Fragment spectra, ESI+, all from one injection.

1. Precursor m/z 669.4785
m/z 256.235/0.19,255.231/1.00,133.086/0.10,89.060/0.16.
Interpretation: Tentative composition C34H69O12+. This ion alone may not settle the call. Estimated probability 0.59. tR 5.6 min.

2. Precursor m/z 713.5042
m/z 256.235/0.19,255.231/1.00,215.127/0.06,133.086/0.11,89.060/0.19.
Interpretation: Fragments: 255.231 C16H31O2+, 89.060 C4H9O2+. Likely CCCCCCCCCCCCCC(=O)OCCOCCOCCOCCOCCOCCOCCOCCOCCOCCOCCO or a close isomer (C36H72O13, [M+H]+). Estimated probability 0.71. tR 5.6 min.
Possible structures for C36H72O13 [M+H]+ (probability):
CCCCCCCCCCCCCC(=O)OCCOCCOCCOCCOCCOCCOCCOCCOCCOCCOCCO (0.71)
something else (0.29)

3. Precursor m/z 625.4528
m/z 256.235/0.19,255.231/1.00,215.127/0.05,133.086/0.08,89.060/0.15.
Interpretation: Likely CCCCCCCCCCCCCC(=O)OCCOCCOCCOCCOCCOCCOCCOCCOCCO or a close isomer (C32H64O11, [M+H]+). Estimated probability 0.72. tR 5.6 min.
Possible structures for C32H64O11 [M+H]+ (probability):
CCCCCCCCCCCCCC(=O)OCCOCCOCCOCCOCCOCCOCCOCCOCCO (0.72)
something else (0.28)

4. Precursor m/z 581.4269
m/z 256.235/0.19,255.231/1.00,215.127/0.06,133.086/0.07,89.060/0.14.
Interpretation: Tentative composition C30H61O10+. This ion alone may not settle the call. Estimated probability 0.69. tR 5.6 min.

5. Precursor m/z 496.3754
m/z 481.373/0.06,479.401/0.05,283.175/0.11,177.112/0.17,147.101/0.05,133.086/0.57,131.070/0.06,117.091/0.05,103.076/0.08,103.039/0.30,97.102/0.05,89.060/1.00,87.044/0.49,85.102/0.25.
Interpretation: Tentative formulas, best first: C25H55NO6P+ (83% of fragment height). The first would be C25H54NO6P as [M+H]+. Assuming C25H55NO6P+: peaks explained: 103.076 C5H11O2+, 103.039 C4H7O3+, 87.044 C4H7O2+, 85.102 C6H13+. tR 5.7 min.

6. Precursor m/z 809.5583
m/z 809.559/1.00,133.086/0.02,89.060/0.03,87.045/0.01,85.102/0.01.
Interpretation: Ion C40H82NaO14+, likely [M+Na]+ of C40H82O14; structure open. Class: Organooxygen compounds. This ion alone may not settle the call. Estimated probability 0.87. tR 5.7 min.

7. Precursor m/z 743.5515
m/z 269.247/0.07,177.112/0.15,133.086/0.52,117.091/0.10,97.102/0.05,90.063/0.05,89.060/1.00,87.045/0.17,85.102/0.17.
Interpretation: Peaks explained: 269.247 C17H33O2+, 177.112 C8H17O4+, 117.091 C6H13O2+, 89.060 C4H9O2+, 87.045 C4H7O2+, 85.102 C6H13+. [M+H]+ of C38H78O13; a weak lead is CCCCCCCCCCCCCCOCCOCCOCCOCCOCCOCCOCCOCCOCCOCCOCCOCCO or something close to it. Class: Organooxygen compounds. Estimated probability 0.51. tR 5.7 min.
Possible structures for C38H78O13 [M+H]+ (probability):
CCCCCCCCCCCCCCOCCOCCOCCOCCOCCOCCOCCOCCOCCOCCOCCOCCO (0.41)
something else (0.59)

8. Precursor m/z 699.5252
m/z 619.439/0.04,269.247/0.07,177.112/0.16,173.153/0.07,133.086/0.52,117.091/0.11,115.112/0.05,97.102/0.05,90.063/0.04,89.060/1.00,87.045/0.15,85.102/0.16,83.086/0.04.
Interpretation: Main product ions: 89.060 C4H9O2+, 85.102 C6H13+. Ion C36H75O12+, likely [M+H]+ of C36H74O12; structure open. Estimated probability 0.71. tR 5.7 min.
Possible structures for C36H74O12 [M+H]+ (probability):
CCCCCCCCCCCCCCOCCOCCOCCOCCOCCOCCOCCOCCOCCOCCOCCO (0.44)
something else (0.56)

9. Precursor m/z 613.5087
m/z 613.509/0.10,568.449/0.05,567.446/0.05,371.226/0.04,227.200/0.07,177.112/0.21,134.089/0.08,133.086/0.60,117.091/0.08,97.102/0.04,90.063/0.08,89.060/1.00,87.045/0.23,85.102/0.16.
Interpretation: Ion C32H70NO9+, likely [M+NH4]+ of C32H66O9; structure open. Class: Organooxygen compounds. The selected precursor is its M+1 isotope peak. Estimated probability 0.88. tR 5.8 min.

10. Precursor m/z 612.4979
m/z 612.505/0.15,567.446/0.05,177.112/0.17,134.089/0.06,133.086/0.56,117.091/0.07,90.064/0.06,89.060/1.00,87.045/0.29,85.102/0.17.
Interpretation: By mass alone: 117.091 C6H13O2+, 89.060 C4H9O2+, 87.045 C4H7O2+, 85.102 C6H13+. tR 5.8 min.

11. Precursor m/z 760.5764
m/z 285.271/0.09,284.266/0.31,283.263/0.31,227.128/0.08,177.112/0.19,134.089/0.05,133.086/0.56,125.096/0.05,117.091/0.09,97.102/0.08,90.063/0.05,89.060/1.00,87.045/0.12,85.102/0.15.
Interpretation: Main product ions: 283.263 C18H35O2+, 89.060 C4H9O2+. [M+NH4]+ of C38H78O13; a weak lead is CCCCCCCCCCCCCCOCCOCCOCCOCCOCCOCCOCCOCCOCCOCCOCCOCCO or something close to it. Estimated probability 0.51. tR 5.8 min.
Possible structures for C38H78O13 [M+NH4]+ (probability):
CCCCCCCCCCCCCCOCCOCCOCCOCCOCCOCCOCCOCCOCCOCCOCCOCCO (0.32)
something else (0.68)

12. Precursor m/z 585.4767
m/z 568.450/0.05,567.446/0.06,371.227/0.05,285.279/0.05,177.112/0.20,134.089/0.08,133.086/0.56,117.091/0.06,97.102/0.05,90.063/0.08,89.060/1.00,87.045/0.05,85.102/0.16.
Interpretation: [M+NH4]+ of C30H62O9; a weak lead is CCCCCCCCOCCOCCOCCOCCOCCOCCOCCOCCOCCCCCC or something close to it. The selected precursor is its M+1 isotope peak. Estimated probability 0.51. tR 5.8 min.

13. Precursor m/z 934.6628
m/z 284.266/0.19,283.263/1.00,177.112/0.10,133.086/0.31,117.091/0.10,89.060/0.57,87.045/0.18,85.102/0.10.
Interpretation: Fragment formulas: 283.263 C18H35O2+, 89.060 C4H9O2+. Likely CCCCCCCCCCCCCCCC(=O)OCCOCCOCCOCCOCCOCCOCCOCCOCCOCCOCCOCCOCCOCCOCCO or a close isomer (C46H92O17, [M+NH4]+). Estimated probability 0.70. tR 5.8 min.
Possible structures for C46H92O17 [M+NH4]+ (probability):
CCCCCCCCCCCCCCCC(=O)OCCOCCOCCOCCOCCOCCOCCOCCOCCOCCOCCOCCOCCOCCOCCO (0.70)
something else (0.30)

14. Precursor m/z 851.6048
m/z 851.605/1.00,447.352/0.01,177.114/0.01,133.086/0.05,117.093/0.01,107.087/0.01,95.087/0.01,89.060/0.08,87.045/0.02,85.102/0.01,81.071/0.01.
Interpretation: Ion C43H88NaO14+, likely [M+Na]+ of C43H88O14; structure open. Class: Organooxygen compounds. This ion alone may not settle the call. Estimated probability 0.85. tR 5.9 min.

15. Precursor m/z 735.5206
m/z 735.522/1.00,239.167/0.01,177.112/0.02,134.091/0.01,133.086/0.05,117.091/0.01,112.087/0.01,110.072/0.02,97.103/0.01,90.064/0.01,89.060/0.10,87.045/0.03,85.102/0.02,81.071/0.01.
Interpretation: [M+Na]+ of C37H76O12; a weak lead is CCCCCCCCCCCCCCCOCCOCCOCCOCCOCCOCCOCCOCCOCCOCCOCCO or something close to it. Class: Organooxygen compounds. This ion alone may not settle the call. Estimated probability 0.51. tR 5.9 min.

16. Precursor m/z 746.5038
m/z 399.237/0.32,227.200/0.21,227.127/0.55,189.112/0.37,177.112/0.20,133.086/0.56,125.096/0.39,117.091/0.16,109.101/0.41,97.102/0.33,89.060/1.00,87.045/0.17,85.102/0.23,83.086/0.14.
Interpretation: By mass alone: 125.096 C8H13O+, 117.091 C6H13O2+, 109.101 C8H13+, 97.102 C7H13+, 89.060 C4H9O2+, 87.045 C4H7O2+, 85.102 C6H13+, 83.086 C6H11+. Tentative formulas, best first: C39H72NO12+ (97% of fragment height). tR 5.9 min.

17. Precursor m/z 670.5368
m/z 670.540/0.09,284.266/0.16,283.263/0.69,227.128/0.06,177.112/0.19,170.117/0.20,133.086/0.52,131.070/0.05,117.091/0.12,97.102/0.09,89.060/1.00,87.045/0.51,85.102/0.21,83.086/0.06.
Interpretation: By mass alone: 131.070 C6H11O3+, 117.091 C6H13O2+, 97.102 C7H13+, 89.060 C4H9O2+, 87.045 C4H7O2+, 85.102 C6H13+, 83.086 C6H11+. tR 5.9 min.

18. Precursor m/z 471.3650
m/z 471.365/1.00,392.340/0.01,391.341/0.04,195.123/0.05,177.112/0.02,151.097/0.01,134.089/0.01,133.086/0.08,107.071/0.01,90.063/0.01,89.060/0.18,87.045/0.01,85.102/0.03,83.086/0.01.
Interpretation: Tentative composition C25H52NaO6+. This ion alone may not settle the call. Estimated probability 0.67. tR 5.9 min.

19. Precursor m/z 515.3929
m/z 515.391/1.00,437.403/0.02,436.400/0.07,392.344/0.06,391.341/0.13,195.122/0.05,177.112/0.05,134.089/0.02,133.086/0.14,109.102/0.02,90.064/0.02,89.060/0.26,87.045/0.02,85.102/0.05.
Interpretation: Ion C27H56NaO7+, likely [M+Na]+ of C27H56O7; structure open. Class: Organooxygen compounds. This ion alone may not settle the call. Estimated probability 0.84. tR 5.9 min.

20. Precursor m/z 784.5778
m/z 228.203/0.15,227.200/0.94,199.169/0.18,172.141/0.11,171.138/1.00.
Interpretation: Peaks explained: 227.200 C14H27O2+, 199.169 C12H23O2+, 171.138 C10H19O2+. Likely CCCCCCCCCCCC(=O)OCCOCCOCCOCCOCCOCCOCCOCCOCCOCCOC(=O)CCCCCCC or a close isomer (C40H78O13, [M+NH4]+). Class: Glycerolipids. Estimated probability 0.72. tR 6.0 min.
Possible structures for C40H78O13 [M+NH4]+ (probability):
CCCCCCCCCCCC(=O)OCCOCCOCCOCCOCCOCCOCCOCCOCCOCCOC(=O)CCCCCCC (0.72)
CCCCCCCCCCCC(=O)OCCOCCOCCOCCOCCOCCOCCOCCOCCOCCOC(=O)C(CC)CCCC (0.05)
something else (0.23)

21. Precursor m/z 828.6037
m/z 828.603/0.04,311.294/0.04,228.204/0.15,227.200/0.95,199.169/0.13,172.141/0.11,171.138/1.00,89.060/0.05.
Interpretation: Assigned ions: 227.200 C14H27O2+, 171.138 C10H19O2+. Likely CCCCCCCCCCCC(=O)OCCOCCOCCOCCOCCOCCOCCOCCOCCOCCOCCOC(=O)CCCCCCC or a close isomer (C42H82O14, [M+NH4]+). Class: Glycerolipids. Estimated probability 0.75. tR 6.0 min.
Possible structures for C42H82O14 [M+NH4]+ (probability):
CCCCCCCCCCCC(=O)OCCOCCOCCOCCOCCOCCOCCOCCOCCOCCOCCOC(=O)CCCCCCC (0.75)
something else (0.25)

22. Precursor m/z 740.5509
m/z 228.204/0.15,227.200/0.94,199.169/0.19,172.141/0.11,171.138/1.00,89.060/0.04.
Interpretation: Likely CCCCCCCCCCCC(=O)OCCOCCOCCOCCOCCOCCOCCOCCOCCOC(=O)CCCCCCC or a close isomer (C38H74O12, [M+NH4]+). Class: Glycerolipids. Estimated probability 0.72. tR 6.0 min.
Possible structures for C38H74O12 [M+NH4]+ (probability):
CCCCCCCCCCCC(=O)OCCOCCOCCOCCOCCOCCOCCOCCOCCOC(=O)CCCCCCC (0.72)
CCCCCCCCCCCC(=O)OCCOCCOCCOCCOCCOCCOCCOCCOCCOC(=O)C(CC)CCCC (0.06)
something else (0.22)

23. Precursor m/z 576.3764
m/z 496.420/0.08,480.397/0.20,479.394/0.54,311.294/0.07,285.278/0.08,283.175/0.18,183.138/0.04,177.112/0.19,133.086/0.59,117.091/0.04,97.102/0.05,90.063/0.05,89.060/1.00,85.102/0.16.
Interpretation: Main product ions: 479.394 C26H55O7+, 177.112 C8H17O4+, 89.060 C4H9O2+. [M+NH4]+ of C26H54O10S; a weak lead is CCCCCCCCCCCCCCOCCOCCOCCOCCOCCOCCOS(=O)(=O)O or something close to it. Class: Organic sulfuric acids and derivatives. Estimated probability 0.54. tR 6.0 min.
Possible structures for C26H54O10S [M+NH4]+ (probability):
CCCCCCCCCCCCCCOCCOCCOCCOCCOCCOCCOS(=O)(=O)O (0.54)
something else (0.46)

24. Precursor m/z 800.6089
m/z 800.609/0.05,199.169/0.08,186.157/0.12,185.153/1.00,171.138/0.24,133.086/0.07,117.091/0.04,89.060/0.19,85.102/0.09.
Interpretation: Fragment formulas: 199.169 C12H23O2+, 185.153 C11H21O2+, 171.138 C10H19O2+, 117.091 C6H13O2+, 89.060 C4H9O2+, 85.102 C6H13+. [M+NH4]+ of C41H82O13; a weak lead is CCCCCCCCCCOCCOCCOCCOCCOCCOCCOCCOCCOCCOCCOCCOC(=O)CCCCCCCC or something close to it. Class: Fatty Acyls. Estimated probability 0.60. tR 6.0 min.
Possible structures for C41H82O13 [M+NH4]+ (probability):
CCCCCCCCCCOCCOCCOCCOCCOCCOCCOCCOCCOCCOCCOCCOC(=O)CCCCCCCC (0.60)
something else (0.40)

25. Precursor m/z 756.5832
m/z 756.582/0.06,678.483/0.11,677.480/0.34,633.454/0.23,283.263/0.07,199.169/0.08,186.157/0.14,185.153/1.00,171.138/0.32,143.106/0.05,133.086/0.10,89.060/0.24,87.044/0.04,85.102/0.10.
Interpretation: By mass alone: 89.060 C4H9O2+, 85.102 C6H13+. tR 6.0 min.

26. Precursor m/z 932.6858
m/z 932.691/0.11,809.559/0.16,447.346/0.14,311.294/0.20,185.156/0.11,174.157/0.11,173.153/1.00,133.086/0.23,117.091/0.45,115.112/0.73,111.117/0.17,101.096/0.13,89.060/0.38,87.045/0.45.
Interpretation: By mass alone: 117.091 C6H13O2+, 115.112 C7H15O+, 111.117 C8H15+, 101.096 C6H13O+, 89.060 C4H9O2+, 87.045 C4H7O2+. tR 6.0 min.

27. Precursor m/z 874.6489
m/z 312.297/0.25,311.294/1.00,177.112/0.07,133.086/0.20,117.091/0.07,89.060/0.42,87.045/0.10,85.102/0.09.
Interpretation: Fragment formulas: 311.294 C20H39O2+, 89.060 C4H9O2+, 87.045 C4H7O2+, 85.102 C6H13+. Ion C44H92NO15+, likely [M+NH4]+ of C44H88O15; structure open. Estimated probability 0.87. tR 6.0 min.
Possible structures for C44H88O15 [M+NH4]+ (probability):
CCCCCCCCCCCCCCCCCC(=O)OCCOCCOCCOCCOCCOCCOCCOCCOCCOCCOCCOCCOCCO (in silico) (0.22)
something else (0.78)

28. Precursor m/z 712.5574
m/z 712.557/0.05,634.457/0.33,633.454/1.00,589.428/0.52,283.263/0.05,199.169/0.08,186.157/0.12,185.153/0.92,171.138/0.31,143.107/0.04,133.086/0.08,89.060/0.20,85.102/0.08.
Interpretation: By mass alone: 89.060 C4H9O2+, 85.102 C6H13+. tR 6.1 min.

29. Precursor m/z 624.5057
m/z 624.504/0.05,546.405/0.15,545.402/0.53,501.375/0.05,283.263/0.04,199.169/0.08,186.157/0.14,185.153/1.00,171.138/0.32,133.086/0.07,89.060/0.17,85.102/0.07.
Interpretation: Peaks explained: 185.153 C11H21O2+, 171.138 C10H19O2+. Likely CCCCCCCCCCOCCOCCOCCOCCOCCOCCOCCOC(=O)CCCCCCCC or a close isomer (C33H66O9, [M+NH4]+). Class: Fatty Acyls. Estimated probability 0.72. tR 6.1 min.
Possible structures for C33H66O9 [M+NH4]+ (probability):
CCCCCCCCCCOCCOCCOCCOCCOCCOCCOCCOC(=O)CCCCCCCC (0.72)
something else (0.28)

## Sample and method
Source given for the study: environmental samples
Instrument: Q Exactive
Setting: roommates apartment
Extract: 50% ethanol swab
Material: surface swab
Title: MS Human Habitat Group 4
Accession: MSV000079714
